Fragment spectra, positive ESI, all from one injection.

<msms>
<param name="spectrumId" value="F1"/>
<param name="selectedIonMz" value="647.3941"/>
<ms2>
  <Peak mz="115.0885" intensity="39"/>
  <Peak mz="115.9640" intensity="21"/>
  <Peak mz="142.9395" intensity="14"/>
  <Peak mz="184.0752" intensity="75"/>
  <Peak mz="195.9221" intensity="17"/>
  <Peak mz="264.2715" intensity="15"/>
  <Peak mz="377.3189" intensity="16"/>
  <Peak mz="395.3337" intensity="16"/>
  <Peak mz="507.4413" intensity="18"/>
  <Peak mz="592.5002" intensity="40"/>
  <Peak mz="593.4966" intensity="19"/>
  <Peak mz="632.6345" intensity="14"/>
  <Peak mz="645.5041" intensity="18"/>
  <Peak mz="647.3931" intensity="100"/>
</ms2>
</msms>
Low-mass fragments fit 115.0885 C5H11N2O+. Formula: undetermined. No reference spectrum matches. RT = 564 s

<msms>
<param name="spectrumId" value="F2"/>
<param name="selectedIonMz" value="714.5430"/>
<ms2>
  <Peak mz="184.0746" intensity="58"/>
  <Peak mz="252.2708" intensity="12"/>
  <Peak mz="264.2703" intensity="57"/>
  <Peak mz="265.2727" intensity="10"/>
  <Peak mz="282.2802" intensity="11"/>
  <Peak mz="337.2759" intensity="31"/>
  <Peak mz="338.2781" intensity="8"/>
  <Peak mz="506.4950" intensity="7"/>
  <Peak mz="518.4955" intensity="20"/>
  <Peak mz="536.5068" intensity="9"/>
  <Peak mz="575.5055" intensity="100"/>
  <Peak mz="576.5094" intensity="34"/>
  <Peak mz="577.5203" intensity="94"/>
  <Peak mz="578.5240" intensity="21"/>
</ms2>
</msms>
Ion C40H77NO7P+, likely [M+H]+ of C40H76NO7P; structure open. Class: Glycerophospholipids. (p = 0.78). RT = 576 s

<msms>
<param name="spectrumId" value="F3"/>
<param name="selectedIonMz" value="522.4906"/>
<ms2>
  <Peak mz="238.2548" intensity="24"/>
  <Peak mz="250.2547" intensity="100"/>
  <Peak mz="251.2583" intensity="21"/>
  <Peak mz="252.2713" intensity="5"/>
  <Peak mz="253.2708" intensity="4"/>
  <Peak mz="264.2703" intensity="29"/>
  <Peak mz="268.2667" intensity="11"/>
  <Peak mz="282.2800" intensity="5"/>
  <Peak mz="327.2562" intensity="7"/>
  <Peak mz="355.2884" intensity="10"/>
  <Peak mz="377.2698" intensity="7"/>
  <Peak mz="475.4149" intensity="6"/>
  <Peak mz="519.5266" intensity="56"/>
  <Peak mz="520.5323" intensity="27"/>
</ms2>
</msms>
Tentative composition C33H64NO3+. This ion alone may not settle the call. (p = 0.82). RT = 604 s

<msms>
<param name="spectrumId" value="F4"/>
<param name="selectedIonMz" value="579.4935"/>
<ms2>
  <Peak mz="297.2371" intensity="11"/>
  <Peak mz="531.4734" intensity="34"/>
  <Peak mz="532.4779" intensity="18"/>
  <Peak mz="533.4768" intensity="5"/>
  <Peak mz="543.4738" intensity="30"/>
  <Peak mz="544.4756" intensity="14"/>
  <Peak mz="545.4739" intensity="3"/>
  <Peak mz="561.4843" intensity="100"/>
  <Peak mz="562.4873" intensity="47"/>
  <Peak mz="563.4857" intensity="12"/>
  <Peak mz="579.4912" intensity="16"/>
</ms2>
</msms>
Losses from the precursor: H2O to 561.4843, 2 H2O to 543.4738. Candidate ion formulas, none certain: C38H63N2O2+, score 0.89. The first would be C38H62N2O2 as [M+H]+. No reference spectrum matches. RT = 606 s

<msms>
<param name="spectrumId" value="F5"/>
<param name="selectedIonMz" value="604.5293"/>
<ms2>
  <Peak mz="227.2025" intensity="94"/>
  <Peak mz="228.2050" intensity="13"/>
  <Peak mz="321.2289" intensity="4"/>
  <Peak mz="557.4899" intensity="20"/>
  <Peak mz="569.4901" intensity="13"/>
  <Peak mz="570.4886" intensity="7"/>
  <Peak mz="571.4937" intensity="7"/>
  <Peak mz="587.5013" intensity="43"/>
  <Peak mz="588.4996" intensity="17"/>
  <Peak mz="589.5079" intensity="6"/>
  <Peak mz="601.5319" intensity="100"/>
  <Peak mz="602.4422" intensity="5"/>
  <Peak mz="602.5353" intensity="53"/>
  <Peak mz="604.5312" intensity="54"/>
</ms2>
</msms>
Losses from the precursor: NH3 to 587.5013, H2O + NH3 to 569.4901. Formula: undetermined. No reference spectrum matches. RT = 620 s

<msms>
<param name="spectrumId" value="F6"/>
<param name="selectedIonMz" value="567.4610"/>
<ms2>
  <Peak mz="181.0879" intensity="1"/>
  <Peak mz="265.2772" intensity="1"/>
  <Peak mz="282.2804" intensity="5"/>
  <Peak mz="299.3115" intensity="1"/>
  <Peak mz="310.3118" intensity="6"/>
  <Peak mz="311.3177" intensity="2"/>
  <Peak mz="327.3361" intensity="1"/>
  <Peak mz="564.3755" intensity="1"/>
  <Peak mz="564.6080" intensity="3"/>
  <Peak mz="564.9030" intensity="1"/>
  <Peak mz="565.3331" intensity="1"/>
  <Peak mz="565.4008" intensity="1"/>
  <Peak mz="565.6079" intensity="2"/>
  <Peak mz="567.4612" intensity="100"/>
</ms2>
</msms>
Formula: undetermined. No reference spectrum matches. RT = 626 s

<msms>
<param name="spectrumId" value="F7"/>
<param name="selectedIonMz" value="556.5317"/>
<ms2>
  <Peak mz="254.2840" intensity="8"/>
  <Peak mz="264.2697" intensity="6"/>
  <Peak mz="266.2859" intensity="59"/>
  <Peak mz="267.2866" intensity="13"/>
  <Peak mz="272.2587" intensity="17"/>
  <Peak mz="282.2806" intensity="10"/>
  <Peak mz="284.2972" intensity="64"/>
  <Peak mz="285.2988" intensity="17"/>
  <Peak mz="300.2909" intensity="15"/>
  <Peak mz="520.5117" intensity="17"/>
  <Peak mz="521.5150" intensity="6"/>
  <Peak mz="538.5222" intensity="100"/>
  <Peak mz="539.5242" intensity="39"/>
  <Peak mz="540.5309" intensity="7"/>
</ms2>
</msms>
Losses from the precursor: H2O to 538.5222, 2 H2O to 520.5117. Fragment formulas: 538.5222 C34H68NO3+, 284.2972 C18H38NO+. Probably Cer 34:0;O3, C34H69NO4, as [M+H]+. (p = 0.85). RT = 639 s

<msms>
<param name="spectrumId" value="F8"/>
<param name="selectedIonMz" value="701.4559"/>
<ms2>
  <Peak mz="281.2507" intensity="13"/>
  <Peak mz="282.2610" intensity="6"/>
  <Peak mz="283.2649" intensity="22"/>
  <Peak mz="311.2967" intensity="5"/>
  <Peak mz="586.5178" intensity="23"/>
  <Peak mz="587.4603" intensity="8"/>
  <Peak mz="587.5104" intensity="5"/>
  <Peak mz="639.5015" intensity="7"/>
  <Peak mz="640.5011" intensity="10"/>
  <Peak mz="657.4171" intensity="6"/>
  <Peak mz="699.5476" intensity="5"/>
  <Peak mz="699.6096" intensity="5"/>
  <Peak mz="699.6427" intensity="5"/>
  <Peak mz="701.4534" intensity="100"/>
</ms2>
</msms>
Formula: undetermined. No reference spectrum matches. RT = 647 s

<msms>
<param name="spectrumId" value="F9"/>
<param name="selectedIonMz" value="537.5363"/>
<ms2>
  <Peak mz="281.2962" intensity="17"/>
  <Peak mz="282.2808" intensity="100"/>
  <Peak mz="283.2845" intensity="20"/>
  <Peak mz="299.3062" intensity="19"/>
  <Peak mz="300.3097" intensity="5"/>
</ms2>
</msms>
Tentatively N-[2-(hexadecanoylamino)ethyl]hexadecanamide, CCCCCCCCCCCCCCCC(=O)NCCNC(=O)CCCCCCCCCCCCCCC or a related isomer (C34H68N2O2, [M+H]+). Class: Fatty Acyls. (p = 0.68). RT = 690 s.
Ranked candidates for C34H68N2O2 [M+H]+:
- N-[2-(hexadecanoylamino)ethyl]hexadecanamide, CCCCCCCCCCCCCCCC(=O)NCCNC(=O)CCCCCCCCCCCCCCC: 0.68
- not listed: 0.32

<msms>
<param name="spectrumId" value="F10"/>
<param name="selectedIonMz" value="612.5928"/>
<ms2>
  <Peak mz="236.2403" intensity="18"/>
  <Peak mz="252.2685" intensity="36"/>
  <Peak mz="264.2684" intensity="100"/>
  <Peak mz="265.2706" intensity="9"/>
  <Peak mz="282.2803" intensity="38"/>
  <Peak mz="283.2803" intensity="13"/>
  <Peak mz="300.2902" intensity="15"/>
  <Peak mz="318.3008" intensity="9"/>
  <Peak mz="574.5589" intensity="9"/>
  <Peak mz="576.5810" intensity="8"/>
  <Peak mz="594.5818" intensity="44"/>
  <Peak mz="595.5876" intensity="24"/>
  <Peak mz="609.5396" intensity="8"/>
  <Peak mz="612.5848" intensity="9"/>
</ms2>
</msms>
Losses from the precursor: H2O to 594.5818. Probably Cer 38:0;O3, C38H77NO4, as [M+H]+. (p = 0.73). RT = 706 s

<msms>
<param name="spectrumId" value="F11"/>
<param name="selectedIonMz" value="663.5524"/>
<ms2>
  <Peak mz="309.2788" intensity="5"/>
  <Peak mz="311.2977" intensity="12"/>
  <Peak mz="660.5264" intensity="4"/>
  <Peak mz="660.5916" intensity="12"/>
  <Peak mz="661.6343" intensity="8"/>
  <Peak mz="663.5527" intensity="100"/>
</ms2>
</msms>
Reads as inorganic or metal-containing ion. A better scan would help confirm this. (p = 0.61). RT = 715 s

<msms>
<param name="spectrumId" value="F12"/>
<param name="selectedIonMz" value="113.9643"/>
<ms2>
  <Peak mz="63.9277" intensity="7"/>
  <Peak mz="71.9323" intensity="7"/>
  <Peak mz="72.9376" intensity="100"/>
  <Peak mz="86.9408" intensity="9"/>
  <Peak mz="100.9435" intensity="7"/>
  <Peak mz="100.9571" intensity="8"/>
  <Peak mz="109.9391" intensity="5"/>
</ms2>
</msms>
Reads as iron adduct ion (FeC2H4NO+). A better scan would help confirm this. (p = 0.81). RT = 736 s

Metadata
Organism: Homo sapiens
Acquired on: maXis
Run details: material: saliva; time: time point 1; treatment: before tooth brushing; extract: methanol
Project: SEED - Saliva Metabolomics
MassIVE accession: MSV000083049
